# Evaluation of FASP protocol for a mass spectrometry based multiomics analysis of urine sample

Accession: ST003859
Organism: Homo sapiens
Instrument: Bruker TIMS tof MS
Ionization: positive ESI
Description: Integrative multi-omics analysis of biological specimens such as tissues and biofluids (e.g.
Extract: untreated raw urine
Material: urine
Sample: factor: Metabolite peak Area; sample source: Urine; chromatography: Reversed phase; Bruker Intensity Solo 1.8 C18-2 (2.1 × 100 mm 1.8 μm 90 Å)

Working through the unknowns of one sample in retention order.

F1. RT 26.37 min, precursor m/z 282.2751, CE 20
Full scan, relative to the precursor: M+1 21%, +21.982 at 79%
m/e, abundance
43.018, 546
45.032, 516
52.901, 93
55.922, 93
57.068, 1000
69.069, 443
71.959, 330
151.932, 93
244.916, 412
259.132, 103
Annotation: Composition C18H36NO+; not identified further. This scan alone may not settle the call. (p = 0.93).
Peak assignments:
69.069 C5H9+
57.068 C4H9+
45.032 C2H5O+
43.018 C2H3O+
Chance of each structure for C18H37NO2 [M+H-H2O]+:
Palmitoylethanolamide, CCCCCCCCCCCCCCCC(=O)NCCO (0.10)
other (0.90)

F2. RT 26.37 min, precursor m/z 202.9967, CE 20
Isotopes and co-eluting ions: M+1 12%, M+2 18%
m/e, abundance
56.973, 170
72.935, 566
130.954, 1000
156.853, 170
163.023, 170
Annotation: Likely inorganic or metal-containing ion. (p = 0.65)

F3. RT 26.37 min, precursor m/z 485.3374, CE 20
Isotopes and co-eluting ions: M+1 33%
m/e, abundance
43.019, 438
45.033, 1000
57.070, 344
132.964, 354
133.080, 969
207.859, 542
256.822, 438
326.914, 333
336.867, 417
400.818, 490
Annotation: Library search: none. No confident formula. Fragments with one fitting formula: 57.070 C4H9+, 45.033 C2H5O+, 43.019 C2H3O+.

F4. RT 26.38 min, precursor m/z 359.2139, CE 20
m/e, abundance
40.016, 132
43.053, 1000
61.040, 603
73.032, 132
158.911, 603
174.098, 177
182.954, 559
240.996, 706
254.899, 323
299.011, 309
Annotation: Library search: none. No confident formula. Fragments with one fitting formula: 43.053 C3H7+, 40.016 C2H2N+.

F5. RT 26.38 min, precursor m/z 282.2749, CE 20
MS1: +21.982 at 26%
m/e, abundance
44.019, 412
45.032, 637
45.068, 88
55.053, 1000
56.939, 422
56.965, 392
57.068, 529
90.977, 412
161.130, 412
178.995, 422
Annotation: Composition C18H36NO+; not identified further. This scan alone may not settle the call. Some main peaks are unassigned, so the spectrum may be mixed.

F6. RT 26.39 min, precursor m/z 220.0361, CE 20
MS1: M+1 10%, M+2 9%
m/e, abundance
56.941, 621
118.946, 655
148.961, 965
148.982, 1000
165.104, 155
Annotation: Likely inorganic or metal-containing ion. (p = 0.65)

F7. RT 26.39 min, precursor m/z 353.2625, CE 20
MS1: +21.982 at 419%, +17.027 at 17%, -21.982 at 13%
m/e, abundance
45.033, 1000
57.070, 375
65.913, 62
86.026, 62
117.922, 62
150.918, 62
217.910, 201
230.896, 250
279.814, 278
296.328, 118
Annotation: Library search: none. No confident formula. Fragments with one fitting formula: 57.070 C4H9+, 45.033 C2H5O+.

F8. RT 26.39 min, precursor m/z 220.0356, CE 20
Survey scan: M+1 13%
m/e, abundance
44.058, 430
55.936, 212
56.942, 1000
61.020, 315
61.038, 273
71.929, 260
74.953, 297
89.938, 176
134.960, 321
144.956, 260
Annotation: Likely inorganic or metal-containing ion. (p = 0.65)

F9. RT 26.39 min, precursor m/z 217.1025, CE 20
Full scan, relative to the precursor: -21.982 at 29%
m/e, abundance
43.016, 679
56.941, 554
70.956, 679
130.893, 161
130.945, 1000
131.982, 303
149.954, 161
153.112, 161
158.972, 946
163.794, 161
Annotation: Likely inorganic or metal-containing ion. This scan alone may not settle the call. (p = 0.78)

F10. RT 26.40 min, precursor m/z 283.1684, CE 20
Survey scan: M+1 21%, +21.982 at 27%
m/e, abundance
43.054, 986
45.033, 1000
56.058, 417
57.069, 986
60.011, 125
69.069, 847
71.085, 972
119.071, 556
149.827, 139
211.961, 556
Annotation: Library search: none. Ranked ion formulas (unconfirmed): C12H28O5P+ (67% of fragment height). Fragments with one fitting formula: 71.085 C5H11+, 69.069 C5H9+, 57.069 C4H9+, 45.033 C2H5O+, 43.054 C3H7+.

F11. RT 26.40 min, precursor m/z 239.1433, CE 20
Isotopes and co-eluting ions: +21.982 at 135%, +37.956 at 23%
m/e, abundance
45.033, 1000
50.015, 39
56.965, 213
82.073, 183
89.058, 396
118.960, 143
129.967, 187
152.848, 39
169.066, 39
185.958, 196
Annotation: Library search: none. No confident formula. Fragments with one fitting formula: 45.033 C2H5O+.

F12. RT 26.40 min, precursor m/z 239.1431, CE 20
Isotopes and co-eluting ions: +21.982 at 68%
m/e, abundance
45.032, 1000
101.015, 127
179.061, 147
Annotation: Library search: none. Ranked ion formulas (unconfirmed): C17H19O+ (48% of fragment height). Fragments with one fitting formula: 45.032 C2H5O+.

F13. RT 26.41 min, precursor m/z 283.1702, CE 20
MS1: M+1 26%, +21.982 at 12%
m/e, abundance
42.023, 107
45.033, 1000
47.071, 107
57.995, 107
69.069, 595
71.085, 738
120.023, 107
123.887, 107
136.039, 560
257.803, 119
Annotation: C12H27O7+; most likely C12H26O7 as [M+H]+. No structure assigned. This scan alone may not settle the call. (p = 0.79).
Peak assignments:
71.085 C5H11+
69.069 C5H9+
45.033 C2H5O+
Chance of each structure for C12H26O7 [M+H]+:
Hexaethylene glycol, OCCOCCOCCOCCOCCOCCO (0.18)
OCCOCC(CCO)(COCCO)COCCO (0.08)
other (0.74)

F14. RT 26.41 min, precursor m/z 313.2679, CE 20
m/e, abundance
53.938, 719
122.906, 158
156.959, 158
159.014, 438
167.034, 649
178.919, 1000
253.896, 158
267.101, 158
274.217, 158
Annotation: Best ion formula, uncertain: C19H37O3+. This scan alone may not settle the call. Some main peaks are unassigned, so the spectrum may be mixed.

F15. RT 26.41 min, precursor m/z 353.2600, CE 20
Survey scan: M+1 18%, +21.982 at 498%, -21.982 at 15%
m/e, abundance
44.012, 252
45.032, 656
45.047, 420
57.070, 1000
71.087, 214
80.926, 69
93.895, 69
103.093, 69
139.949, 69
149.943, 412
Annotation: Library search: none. No confident formula. Fragments with one fitting formula: 57.070 C4H9+, 45.032 C2H5O+.

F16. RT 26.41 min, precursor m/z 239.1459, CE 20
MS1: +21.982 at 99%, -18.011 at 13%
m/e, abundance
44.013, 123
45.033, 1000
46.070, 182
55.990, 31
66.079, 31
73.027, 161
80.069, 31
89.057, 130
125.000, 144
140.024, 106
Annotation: C10H23O6+; most likely C10H22O6 as [M+H]+. No structure assigned. This scan alone may not settle the call. (p = 0.92).
Peak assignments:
73.027 C3H5O2+
45.033 C2H5O+
Chance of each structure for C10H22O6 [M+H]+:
pentaethylene glycol, OCCOCCOCCOCCOCCO (0.27)
other (0.73)

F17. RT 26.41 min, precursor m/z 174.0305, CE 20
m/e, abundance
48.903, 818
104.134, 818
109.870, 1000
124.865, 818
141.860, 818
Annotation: Likely inorganic or metal-containing ion. (p = 0.65)

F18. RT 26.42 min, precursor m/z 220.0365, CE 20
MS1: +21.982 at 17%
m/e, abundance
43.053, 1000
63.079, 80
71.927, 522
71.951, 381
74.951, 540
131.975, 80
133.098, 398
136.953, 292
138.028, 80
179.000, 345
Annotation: Likely inorganic or metal-containing ion. This scan alone may not settle the call. (p = 0.78)

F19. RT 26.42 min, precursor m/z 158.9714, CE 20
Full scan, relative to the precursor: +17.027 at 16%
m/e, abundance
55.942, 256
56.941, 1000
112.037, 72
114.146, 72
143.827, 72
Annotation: Likely inorganic or metal-containing ion. (p = 0.65)

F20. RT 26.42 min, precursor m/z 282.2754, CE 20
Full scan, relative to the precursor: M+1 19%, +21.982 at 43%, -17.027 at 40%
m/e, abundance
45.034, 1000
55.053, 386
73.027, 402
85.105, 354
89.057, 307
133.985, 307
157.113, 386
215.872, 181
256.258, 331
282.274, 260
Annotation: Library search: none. No confident formula. Fragments with one fitting formula: 73.027 C3H5O2+, 55.053 C4H7+, 45.034 C2H5O+.

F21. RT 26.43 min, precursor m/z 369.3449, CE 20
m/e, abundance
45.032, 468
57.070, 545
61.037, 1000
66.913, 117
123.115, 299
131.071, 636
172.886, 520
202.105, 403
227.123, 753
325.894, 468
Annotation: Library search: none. No confident formula. Fragments with one fitting formula: 57.070 C4H9+, 45.032 C2H5O+. The spectrum may be mixed.

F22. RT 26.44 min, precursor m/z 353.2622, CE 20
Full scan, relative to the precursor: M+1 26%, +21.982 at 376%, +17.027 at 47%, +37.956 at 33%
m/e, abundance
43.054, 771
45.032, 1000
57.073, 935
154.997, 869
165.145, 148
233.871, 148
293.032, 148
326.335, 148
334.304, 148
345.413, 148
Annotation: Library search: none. No confident formula. Fragments with one fitting formula: 45.032 C2H5O+, 43.054 C3H7+.

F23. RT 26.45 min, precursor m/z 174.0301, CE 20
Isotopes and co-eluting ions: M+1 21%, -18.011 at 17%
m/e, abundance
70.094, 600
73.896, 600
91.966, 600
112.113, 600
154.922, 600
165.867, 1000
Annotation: Likely inorganic or metal-containing ion. (p = 0.65)

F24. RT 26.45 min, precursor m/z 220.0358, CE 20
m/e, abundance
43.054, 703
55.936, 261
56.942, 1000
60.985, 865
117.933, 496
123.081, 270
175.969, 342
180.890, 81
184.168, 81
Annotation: Likely inorganic or metal-containing ion. (p = 0.65) The spectrum may be mixed.

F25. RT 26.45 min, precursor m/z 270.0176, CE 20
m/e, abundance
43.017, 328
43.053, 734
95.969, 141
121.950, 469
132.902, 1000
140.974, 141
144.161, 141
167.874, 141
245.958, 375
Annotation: Likely inorganic or metal-containing ion. (p = 0.65) The spectrum may be mixed.

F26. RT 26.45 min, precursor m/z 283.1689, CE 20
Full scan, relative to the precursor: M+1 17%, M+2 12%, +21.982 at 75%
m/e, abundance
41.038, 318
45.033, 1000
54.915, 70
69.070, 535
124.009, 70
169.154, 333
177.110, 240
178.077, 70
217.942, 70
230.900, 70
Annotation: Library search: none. No confident formula. Fragments with one fitting formula: 69.070 C5H9+, 45.033 C2H5O+, 41.038 C3H5+.

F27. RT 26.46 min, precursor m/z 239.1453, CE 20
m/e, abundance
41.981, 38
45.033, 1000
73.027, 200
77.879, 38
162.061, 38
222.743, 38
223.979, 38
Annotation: C10H23O6+; most likely C10H22O6 as [M+H]+. No structure assigned. This scan alone may not settle the call. (p = 0.92) The spectrum may be mixed.
Peak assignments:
73.027 C3H5O2+
45.033 C2H5O+
Chance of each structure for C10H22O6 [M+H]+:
pentaethylene glycol, OCCOCCOCCOCCOCCO (0.27)
other (0.73)

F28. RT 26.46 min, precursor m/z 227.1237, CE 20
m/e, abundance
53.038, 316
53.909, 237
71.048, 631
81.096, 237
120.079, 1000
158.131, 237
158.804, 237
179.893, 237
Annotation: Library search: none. Ranked ion formulas (unconfirmed): C12H19O4+ (59% of fragment height).

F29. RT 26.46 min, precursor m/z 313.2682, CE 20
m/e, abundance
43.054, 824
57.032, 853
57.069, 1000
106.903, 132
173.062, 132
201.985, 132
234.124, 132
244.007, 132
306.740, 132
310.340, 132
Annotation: Best ion formula, uncertain: C19H37O3+. This scan alone may not settle the call. (p = 0.88).
Peak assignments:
57.069 C4H9+
57.032 C3H5O+
43.054 C3H7+

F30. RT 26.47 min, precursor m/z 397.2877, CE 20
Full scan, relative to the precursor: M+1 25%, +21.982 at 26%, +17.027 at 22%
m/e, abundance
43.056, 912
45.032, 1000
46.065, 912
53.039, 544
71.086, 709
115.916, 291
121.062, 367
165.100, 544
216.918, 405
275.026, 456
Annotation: Best ion formula, uncertain: C23H41O5+. This scan alone may not settle the call. Some main peaks are unassigned, so the spectrum may be mixed.

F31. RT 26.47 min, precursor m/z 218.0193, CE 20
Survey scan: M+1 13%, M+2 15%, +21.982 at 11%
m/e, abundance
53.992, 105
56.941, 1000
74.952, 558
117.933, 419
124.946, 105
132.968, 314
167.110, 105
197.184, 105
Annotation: Likely inorganic or metal-containing ion. (p = 0.65)

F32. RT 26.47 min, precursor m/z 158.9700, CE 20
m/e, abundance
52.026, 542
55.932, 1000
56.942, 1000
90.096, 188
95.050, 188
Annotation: Likely inorganic or metal-containing ion. This scan alone may not settle the call. (p = 0.77)

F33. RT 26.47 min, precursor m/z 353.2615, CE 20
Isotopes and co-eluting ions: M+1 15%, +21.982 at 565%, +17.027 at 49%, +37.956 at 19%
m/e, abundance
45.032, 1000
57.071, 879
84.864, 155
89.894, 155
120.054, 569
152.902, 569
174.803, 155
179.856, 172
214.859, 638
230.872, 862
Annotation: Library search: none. No confident formula. Fragments with one fitting formula: 57.071 C4H9+, 45.032 C2H5O+.

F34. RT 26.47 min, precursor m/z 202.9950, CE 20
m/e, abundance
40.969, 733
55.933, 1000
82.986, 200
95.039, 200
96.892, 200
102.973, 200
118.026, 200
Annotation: Likely inorganic or metal-containing ion. (p = 0.65) The spectrum may be mixed.
